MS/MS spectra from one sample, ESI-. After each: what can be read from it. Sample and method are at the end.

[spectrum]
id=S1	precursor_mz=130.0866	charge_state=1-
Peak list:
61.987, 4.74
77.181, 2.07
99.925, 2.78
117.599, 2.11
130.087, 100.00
Best ion formula, uncertain: C6H12NO2-. This scan alone may not settle the call. RT = 20 s Energy setting: 57.

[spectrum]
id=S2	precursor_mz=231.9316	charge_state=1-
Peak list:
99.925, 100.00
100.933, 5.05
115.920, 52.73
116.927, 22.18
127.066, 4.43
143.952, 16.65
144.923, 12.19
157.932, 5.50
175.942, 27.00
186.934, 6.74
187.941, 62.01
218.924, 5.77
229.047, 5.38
Reads as inorganic or metal-containing ion. RT = 21 s Energy setting: 57.

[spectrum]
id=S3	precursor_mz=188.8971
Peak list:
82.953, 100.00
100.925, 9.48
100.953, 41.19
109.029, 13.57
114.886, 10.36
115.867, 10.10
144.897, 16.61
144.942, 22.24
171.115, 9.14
Reads as inorganic or metal-containing ion. The spectrum may be mixed. RT = 21 s Energy setting: 57.

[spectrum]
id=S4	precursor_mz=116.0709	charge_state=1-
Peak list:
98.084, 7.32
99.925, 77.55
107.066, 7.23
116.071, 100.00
Best ion formula, uncertain: C5H10NO2-. RT = 21 s Energy setting: 57.

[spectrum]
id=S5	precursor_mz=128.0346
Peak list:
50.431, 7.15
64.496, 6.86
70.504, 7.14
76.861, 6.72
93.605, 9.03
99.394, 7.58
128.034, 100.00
Composition C5H6NO3-; not identified further. This scan alone may not settle the call. RT = 22 s Energy setting: 57.

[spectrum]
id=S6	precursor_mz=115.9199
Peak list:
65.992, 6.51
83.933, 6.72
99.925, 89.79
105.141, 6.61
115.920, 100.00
Reads as inorganic or metal-containing ion. The spectrum may be mixed. RT = 22 s Energy setting: 57.

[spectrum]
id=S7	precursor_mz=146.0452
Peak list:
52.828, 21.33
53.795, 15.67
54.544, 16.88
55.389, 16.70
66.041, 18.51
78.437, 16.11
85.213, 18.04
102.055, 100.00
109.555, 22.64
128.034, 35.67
Likely formula C5H9NO4 ([M-H]-, ion C5H8NO4-). Some main peaks are unassigned, so the spectrum may be mixed. RT = 22 s Energy setting: 57.

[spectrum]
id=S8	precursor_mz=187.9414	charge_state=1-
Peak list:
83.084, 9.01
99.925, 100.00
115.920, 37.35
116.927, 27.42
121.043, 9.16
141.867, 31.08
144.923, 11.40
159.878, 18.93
Reads as inorganic or metal-containing ion. RT = 23 s Energy setting: 57.

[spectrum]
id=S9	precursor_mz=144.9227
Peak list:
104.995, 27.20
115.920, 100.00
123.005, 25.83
Reads as inorganic or metal-containing ion. This scan alone may not settle the call. The spectrum may be mixed. RT = 23 s Energy setting: 57.

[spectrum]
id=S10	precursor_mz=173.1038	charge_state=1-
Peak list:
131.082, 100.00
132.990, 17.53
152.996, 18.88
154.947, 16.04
[M-H]- of C6H14N4O2; best candidate, uncertain: Arginine, NC(N)=NCCCC(N)C(=O)O. Likely class: Carboxylic acids and derivatives. RT = 23 s Energy setting: 57.
Fragment ions: 131.082 C5H11N2O2- loss of CH2N2
Possible structures for C6H14N4O2 [M-H]- (probability): Arginine, NC(N)=NCCCC(N)C(=O)O, p=65%; none of these, p=35%

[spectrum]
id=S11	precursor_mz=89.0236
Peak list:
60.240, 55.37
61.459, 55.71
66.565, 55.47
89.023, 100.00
Composition C3H5O3-; not identified further. This scan alone may not settle the call. Some main peaks are unassigned, so the spectrum may be mixed. RT = 23 s Energy setting: 57.

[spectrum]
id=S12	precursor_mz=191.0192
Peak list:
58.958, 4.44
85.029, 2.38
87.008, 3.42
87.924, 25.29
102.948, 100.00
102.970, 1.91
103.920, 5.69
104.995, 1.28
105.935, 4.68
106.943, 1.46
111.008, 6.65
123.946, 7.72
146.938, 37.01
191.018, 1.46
Composition C6H7O7-; not identified further. Some main peaks are unassigned, so the spectrum may be mixed. The spectrum may be mixed. RT = 23 s Energy setting: 57.

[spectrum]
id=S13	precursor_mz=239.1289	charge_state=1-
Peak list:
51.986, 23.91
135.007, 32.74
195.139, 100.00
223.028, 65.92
Best ion formula, uncertain: C13H19O4-. This scan alone may not settle the call. Some main peaks are unassigned, so the spectrum may be mixed. RT = 24 s Energy setting: 57.

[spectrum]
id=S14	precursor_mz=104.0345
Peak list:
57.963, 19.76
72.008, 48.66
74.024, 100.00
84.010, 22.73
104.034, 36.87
Likely formula C3H7NO3 ([M-H]-, ion C3H6NO3-). RT = 24 s Energy setting: 57.
Fragment ions: 72.008 C2H2NO2- loss of CH4O; 74.024 C2H4NO2- loss of CH2O; 104.034 precursor
Possible structures for C3H7NO3 [M-H]- (probability): SERINE, NC(CO)C(=O)O, p=16%; none of these, p=84%

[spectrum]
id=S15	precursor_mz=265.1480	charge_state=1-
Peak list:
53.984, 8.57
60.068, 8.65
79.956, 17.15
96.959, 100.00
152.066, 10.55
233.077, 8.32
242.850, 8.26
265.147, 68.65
Likely formula C12H26O4S ([M-H]-, ion C12H25O4S-). Likely class: Organic sulfuric acids and derivatives. RT = 24 s Energy setting: 57.
Fragment ions: 96.959 HO4S-; 265.147 precursor
Possible structures for C12H26O4S [M-H]- (probability): Dodecyl sulfate, CCCCCCCCCCCCOS(=O)(=O)O, p=30%; dodecan-5-yl hydrogen sulfate, CCCCCCCC(CCCC)OS(=O)(=O)O, p=7%; 6-methylundecyl hydrogen sulfate, CCCCCC(C)CCCCCOS(=O)(=O)O, p=5%; 10-methylundecyl hydrogen sulfate, CC(C)CCCCCCCCCOS(=O)(=O)O, p=5%; 5-methylundecyl hydrogen sulfate, CCCCCCC(C)CCCCOS(=O)(=O)O, p=4%; none of these, p=49%

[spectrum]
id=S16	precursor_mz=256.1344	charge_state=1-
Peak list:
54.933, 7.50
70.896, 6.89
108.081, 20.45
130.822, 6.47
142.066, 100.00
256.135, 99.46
Likely formula C16H19NO2 ([M-H]-, ion C16H18NO2-). RT = 24 s Energy setting: 57.
Fragment ions: 108.081 C7H10N-; 142.066 C10H8N-; 256.135 precursor

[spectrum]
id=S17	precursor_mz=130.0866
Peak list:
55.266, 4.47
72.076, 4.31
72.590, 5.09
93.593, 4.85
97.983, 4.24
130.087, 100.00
Best ion formula, uncertain: C6H12NO2-. This scan alone may not settle the call. RT = 25 s Energy setting: 57.

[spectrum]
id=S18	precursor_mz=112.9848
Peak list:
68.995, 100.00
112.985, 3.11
Likely Trifluoroacetic acid, O=C(O)C(F)(F)F (C2HF3O2, [M-H]-). Likely class: Carboxylic acids and derivatives. This scan alone may not settle the call. RT = 25 s Energy setting: 57.
Fragment ions: 68.995 CF3- loss of CO2; 112.985 precursor
Possible structures for C2HF3O2 [M-H]- (probability): Trifluoroacetic acid, O=C(O)C(F)(F)F, p=77%; none of these, p=23%

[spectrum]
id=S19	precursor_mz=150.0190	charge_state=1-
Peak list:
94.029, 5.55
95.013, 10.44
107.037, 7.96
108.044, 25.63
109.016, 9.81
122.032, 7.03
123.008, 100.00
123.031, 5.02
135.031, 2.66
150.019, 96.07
Best ion formula, uncertain: C7H4NO3-. RT = 25 s Energy setting: 57.
Fragment ions: 94.029 C5H4NO- loss of C2O2; 95.013 C5H3O2- loss of C2HNO; 150.019 precursor
Possible structures for C7H5NO3 [M-H]- (probability): N-(3,6-dioxocyclohexa-1,4-dien-1-yl)formamide, O=CNC1=CC(=O)C=CC1=O, p=7%; 1,3-benzoxazole-4,7-diol, Oc1ccc(O)c2ocnc12, p=6%; O=CNC1=CC(=O)C(=O)C=C1 (in silico), p=5%; 1,3-benzoxazole-6,7-diol, Oc1ccc2ncoc2c1O, p=3%; none of these, p=79%

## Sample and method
MS platform: Thermo Q Exactive HF hybrid Orbitrap
Run type: medium control
Dose: 20 µM
Material: bacterial growth medium
Medium: Brain Heart Infusion
Sample: sample source: bacterial growth media; chromatography: HILIC; ACQUITY UPLC BEH Amide (150 x 2.1mm,1.7um)
Data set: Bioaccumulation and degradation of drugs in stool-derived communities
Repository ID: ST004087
